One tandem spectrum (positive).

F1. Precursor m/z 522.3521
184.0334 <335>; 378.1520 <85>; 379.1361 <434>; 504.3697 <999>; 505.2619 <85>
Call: Ion formula C26H53NO7P+; adduct and structure open. A better scan would help confirm this. Much of the strong signal is not assigned to this ion. Observed at 18.5 min.

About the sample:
Organism or sample type: Homo sapiens
Acquired on: LTQ Orbitrap Velos
Preparation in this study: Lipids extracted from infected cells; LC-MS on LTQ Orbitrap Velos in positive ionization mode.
Time: 60 h post-infection
Method: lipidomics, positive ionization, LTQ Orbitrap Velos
Strain: 2B4
Treatment: icSARS-CoV delta ORF6 mutant infection
Dose: MOI 5
Material: cells
Dataset: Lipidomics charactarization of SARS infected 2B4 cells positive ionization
Keywords: proteomics
